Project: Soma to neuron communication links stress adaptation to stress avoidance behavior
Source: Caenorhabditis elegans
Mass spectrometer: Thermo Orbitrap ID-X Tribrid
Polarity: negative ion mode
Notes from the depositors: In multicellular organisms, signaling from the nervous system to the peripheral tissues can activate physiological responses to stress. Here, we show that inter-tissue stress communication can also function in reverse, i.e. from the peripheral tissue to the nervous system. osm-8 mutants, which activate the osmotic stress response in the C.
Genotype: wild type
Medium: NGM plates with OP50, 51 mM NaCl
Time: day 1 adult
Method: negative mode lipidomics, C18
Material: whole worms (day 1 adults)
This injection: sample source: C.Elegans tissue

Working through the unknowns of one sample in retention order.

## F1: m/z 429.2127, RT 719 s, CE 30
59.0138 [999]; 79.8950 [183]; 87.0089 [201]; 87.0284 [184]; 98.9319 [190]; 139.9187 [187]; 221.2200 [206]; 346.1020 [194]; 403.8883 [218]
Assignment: Tentative composition C21H33O9-. This scan alone may not settle the call. The spectrum may be mixed.

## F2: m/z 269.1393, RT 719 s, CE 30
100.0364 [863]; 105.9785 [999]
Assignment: Tentative composition C14H21O5-. This scan alone may not settle the call. The spectrum may be mixed.

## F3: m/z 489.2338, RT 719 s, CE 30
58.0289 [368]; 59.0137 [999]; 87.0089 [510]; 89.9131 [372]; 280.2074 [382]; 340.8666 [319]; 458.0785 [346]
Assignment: Tentative composition C23H37O11-. This scan alone may not settle the call. The spectrum may be mixed.

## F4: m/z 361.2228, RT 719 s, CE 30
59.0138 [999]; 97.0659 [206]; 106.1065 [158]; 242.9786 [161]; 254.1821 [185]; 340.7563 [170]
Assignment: Tentative composition C18H33O7-. Confidence 0.74. The spectrum may be mixed.
Peak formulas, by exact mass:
97.0659: C6H9O-
59.0138: C2H3O2-

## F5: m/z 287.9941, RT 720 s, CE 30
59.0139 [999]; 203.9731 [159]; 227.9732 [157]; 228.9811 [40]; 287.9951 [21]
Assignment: Neutral losses: C2H4O2 to 227.9732. Candidate ion formulas, none certain: C8H8N3O5P2- (92% of fragment height); C6H11NO8PS- (96% of fragment height). If right, neutral C8H9N3O5P2, [M-H]-. If C8H8N3O5P2-: peaks explained: 227.9732 C6H4N3O3P2-, 203.9731 C4H4N3O3P2-, 59.0139 C2H3O2-. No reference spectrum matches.

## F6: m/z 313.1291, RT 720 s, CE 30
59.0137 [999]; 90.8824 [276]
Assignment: Tentative composition C15H21O7-. This scan alone may not settle the call. Confidence 0.88. The spectrum may be mixed.
Peak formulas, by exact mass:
59.0137: C2H3O2-

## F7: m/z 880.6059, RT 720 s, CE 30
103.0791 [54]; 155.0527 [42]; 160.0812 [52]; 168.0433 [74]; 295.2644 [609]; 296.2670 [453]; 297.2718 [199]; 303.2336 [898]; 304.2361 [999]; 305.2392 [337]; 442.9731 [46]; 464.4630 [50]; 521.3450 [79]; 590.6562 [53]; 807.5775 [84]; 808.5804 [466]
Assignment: C49H87NO10P-; most likely C47H84NO8P as [M+CH3COO]-. No structure assigned.

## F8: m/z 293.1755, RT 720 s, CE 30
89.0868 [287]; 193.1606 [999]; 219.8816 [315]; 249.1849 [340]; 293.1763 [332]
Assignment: C17H25O4-; most likely C17H26O4 as [M-H]-. No structure assigned. Confidence 0.75.
Peak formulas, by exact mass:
293.1763: C17H25O4- precursor
193.1606: C13H21O-

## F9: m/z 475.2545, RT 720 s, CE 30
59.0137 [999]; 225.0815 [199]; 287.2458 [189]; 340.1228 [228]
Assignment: Tentative composition C23H39O10-. This scan alone may not settle the call. Confidence 0.87. The spectrum may be mixed.
Peak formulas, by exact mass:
59.0137: C2H3O2-

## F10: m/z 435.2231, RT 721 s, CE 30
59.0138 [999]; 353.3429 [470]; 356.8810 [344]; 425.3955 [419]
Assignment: Composition C20H35O10-; not identified further. This scan alone may not settle the call. Some main peaks are unassigned, so the spectrum may be mixed.

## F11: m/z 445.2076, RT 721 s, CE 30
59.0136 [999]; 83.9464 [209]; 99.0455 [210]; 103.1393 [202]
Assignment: Tentative composition C21H33O10-. This scan alone may not settle the call. Confidence 0.88. The spectrum may be mixed.
Peak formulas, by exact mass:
99.0455: C5H7O2-
59.0136: C2H3O2-

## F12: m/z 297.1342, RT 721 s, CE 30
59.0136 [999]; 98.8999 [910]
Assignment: Tentative composition C15H21O6-. This scan alone may not settle the call. Confidence 0.89. The spectrum may be mixed.
Peak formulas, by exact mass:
59.0136: C2H3O2-

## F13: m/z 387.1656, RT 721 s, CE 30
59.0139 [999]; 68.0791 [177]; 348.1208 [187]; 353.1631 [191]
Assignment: Tentative composition C18H27O9-. Confidence 0.85. The spectrum may be mixed.
Peak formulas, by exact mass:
59.0139: C2H3O2-

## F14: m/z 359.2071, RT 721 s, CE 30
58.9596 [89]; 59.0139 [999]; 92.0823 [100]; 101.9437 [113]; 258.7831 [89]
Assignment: Tentative composition C18H31O7-. Confidence 0.83. The spectrum may be mixed.
Peak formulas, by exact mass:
59.0139: C2H3O2-

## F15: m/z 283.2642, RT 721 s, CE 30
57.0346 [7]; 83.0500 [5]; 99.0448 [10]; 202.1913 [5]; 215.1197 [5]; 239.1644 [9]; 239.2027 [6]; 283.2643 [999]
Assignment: C18H35O2-; most likely C18H36O2 as [M-H]-. No structure assigned.
